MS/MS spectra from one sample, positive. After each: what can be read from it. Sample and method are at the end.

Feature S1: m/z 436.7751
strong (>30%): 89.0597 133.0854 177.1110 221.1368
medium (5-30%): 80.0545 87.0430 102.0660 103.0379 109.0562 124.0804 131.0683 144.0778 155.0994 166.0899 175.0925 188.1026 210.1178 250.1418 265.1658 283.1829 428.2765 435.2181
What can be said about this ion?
Low-mass fragments fit 103.0379 C4H7O3+, 89.0597 C4H9O2+, 87.0430 C4H7O2+. Often a marker: 89.0597 (polyethylene glycol unit); isomers are possible. Retention time: 204 s.

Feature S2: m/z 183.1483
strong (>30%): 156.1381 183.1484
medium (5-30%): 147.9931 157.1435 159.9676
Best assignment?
Likely formula C10H18N2O ([M+H]+, ion C10H19N2O+). Retention time: 199 s.
Peak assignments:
m/z 183.1484 precursor
m/z 156.1381 C9H18NO+ (HCN lost)

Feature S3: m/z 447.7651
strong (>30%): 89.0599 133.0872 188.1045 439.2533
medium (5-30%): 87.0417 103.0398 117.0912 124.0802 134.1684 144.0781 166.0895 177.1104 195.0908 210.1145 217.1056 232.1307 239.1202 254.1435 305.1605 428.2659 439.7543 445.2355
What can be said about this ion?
Low-mass fragments fit 117.0912 C6H13O2+, 89.0599 C4H9O2+. Often a marker: 89.0599 (polyethylene glycol unit); isomers are possible. Retention time: 204 s.

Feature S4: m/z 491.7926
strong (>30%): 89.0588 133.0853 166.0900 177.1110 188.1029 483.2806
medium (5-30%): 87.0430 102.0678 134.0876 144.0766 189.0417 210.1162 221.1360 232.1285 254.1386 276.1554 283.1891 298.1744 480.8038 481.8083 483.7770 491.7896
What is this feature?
Low-mass fragments fit 89.0588 C4H9O2+, 87.0430 C4H7O2+. Often a marker: 89.0588 (polyethylene glycol unit); isomers are possible. Retention time: 207 s.

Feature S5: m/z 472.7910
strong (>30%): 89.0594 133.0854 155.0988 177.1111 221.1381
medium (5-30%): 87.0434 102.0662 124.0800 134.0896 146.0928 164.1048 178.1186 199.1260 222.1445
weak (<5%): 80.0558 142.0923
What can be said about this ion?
Low-mass fragments fit 89.0594 C4H9O2+, 87.0434 C4H7O2+. Often a marker: 89.0594 (polyethylene glycol unit); isomers are possible. Retention time: 208 s.

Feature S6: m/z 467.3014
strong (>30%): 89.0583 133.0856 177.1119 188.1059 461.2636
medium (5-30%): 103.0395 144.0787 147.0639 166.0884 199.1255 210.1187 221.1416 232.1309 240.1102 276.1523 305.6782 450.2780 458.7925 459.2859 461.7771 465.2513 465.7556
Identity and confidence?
Best ion formula, uncertain: C26H43O7+. This scan alone may not settle the call. Retention time: 206 s.

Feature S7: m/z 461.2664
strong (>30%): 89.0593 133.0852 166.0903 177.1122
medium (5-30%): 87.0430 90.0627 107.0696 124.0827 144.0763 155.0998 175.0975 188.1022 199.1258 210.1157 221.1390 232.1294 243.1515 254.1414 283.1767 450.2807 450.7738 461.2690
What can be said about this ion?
Low-mass fragments fit 107.0696 C4H11O3+, 89.0593 C4H9O2+, 87.0430 C4H7O2+. Often a marker: 89.0593 (polyethylene glycol unit); isomers are possible. Retention time: 205 s.

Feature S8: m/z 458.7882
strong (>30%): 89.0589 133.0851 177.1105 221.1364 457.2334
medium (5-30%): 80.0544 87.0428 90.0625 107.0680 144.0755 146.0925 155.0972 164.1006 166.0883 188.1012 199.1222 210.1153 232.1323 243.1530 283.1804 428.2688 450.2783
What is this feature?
Low-mass fragments fit 144.0755 C5H10N3O2+, 89.0589 C4H9O2+. Often a marker: 89.0589 (polyethylene glycol unit); isomers are possible. Retention time: 205 s.

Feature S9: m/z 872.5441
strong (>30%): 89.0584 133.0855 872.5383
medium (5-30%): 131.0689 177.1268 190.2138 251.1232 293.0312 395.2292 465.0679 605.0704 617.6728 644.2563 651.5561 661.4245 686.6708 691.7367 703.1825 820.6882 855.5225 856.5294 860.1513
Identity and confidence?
Best ion formula, uncertain: C38H82NO20+. This scan alone may not settle the call. Retention time: 203 s.

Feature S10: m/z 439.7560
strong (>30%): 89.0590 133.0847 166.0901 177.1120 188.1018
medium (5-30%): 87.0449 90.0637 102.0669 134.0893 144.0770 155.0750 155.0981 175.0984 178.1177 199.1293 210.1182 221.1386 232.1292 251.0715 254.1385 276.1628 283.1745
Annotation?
Low-mass fragments fit 89.0590 C4H9O2+, 87.0449 C4H7O2+. Often a marker: 89.0590 (polyethylene glycol unit); isomers are possible. Retention time: 203 s.

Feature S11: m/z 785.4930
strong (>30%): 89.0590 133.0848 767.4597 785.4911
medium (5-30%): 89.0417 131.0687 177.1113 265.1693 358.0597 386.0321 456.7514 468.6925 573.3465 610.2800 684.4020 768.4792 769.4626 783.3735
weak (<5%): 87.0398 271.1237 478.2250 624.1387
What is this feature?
Likely HO-PEG17-OH, OCCOCCOCCOCCOCCOCCOCCOCCOCCOCCOCCOCCOCCOCCOCCOCCOCCO (C34H70O18, [M+NH4]+). The selected precursor is its M+1 isotope peak. Retention time: 198 s.

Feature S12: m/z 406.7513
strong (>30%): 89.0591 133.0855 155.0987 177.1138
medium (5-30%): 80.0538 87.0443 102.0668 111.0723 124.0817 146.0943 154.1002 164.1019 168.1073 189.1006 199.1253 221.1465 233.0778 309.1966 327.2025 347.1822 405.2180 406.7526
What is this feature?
Low-mass fragments fit 89.0591 C4H9O2+, 87.0443 C4H7O2+. Often a marker: 89.0591 (polyethylene glycol unit); isomers are possible. Retention time: 201 s.

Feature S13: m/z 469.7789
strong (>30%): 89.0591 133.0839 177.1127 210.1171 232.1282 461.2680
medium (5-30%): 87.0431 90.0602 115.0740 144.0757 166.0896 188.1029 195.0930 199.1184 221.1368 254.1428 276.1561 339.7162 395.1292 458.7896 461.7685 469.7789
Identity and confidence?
Low-mass fragments fit 144.0757 C5H10N3O2+, 89.0591 C4H9O2+, 87.0431 C4H7O2+. Often a marker: 89.0591 (polyethylene glycol unit); isomers are possible. Retention time: 206 s.

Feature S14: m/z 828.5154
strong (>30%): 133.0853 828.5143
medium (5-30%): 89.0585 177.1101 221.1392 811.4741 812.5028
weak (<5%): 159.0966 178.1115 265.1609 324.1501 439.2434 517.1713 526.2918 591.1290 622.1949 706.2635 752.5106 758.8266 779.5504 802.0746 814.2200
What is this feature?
Best ion formula, uncertain: C36H78NO19+. This scan alone may not settle the call. Retention time: 200 s.

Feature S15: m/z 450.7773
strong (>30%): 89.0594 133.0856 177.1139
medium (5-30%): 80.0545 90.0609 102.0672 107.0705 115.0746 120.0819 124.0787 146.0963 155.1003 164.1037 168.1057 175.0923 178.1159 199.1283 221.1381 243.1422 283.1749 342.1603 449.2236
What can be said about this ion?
Low-mass fragments fit 146.0963 C10H12N+, 107.0705 C4H11O3+, 89.0594 C4H9O2+. Often a marker: 89.0594 (polyethylene glycol unit); isomers are possible. Retention time: 207 s.

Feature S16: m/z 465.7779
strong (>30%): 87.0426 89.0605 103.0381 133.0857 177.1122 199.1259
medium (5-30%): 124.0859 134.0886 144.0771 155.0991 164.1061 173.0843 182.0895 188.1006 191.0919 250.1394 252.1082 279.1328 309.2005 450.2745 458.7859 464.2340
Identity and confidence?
Low-mass fragments fit 124.0859 C6H10N3+, 103.0381 C4H7O3+, 89.0605 C4H9O2+. Often a marker: 89.0605 (polyethylene glycol unit); isomers are possible. Retention time: 207 s.

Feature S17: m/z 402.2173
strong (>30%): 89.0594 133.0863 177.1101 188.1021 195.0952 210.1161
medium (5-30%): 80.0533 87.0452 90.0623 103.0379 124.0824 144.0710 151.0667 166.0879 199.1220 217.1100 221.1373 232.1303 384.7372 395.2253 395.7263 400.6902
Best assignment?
Low-mass fragments fit 103.0379 C4H7O3+, 89.0594 C4H9O2+. Often a marker: 89.0594 (polyethylene glycol unit); isomers are possible. Retention time: 198 s.

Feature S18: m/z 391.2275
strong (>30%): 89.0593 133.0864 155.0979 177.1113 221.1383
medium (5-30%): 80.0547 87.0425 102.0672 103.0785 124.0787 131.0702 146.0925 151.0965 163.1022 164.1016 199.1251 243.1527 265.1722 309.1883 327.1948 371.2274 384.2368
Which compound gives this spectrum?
Reads as magnesium adduct ion (MgC14H36N2O7Na+). Retention time: 198 s.

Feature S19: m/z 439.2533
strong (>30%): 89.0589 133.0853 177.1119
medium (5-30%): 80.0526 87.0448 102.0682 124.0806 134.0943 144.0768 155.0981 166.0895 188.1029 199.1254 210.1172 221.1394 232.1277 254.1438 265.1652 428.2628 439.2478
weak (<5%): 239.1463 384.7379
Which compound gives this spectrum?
Best ion formula, uncertain: C20H39O10+. Another ion of the same compound would help confirm this. Retention time: 204 s.
Peak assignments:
m/z 439.2478 precursor
m/z 265.1652 C12H25O6+ (C8H14O4 lost)
m/z 89.0589 C4H9O2+
m/z 87.0448 C4H7O2+

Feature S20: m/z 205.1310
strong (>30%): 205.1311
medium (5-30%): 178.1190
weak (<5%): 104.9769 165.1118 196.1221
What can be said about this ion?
The ion is C10H18N2NaO+. This scan alone may not settle the call. Retention time: 200 s.
Peak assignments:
m/z 205.1311 precursor
m/z 178.1190 C9H17NNaO+ (HCN lost)

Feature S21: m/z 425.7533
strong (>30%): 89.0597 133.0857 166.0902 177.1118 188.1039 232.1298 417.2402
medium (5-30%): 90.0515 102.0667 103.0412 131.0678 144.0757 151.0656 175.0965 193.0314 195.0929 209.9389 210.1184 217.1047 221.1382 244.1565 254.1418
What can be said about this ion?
Low-mass fragments fit 144.0757 C5H10N3O2+, 89.0597 C4H9O2+. Often a marker: 89.0597 (polyethylene glycol unit); isomers are possible. Retention time: 201 s.

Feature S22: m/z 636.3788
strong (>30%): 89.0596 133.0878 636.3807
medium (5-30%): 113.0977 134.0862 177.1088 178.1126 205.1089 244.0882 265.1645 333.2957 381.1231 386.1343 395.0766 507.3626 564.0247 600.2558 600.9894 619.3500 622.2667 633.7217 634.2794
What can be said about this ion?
Best ion formula, uncertain: C27H58NO15+. This scan alone may not settle the call. Retention time: 198 s.

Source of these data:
Source: Homo sapiens
Acquired on: maXis impact HD
Study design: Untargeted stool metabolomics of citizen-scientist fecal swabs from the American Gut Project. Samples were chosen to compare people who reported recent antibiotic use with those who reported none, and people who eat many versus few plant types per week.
This injection: extract: 90% ethanol-water; method: reverse-phase C18 LC-MS, maXis Impact HD qTOF; material: stool (fecal swab)
Project: American Gut Phase 1 - Metabolomics
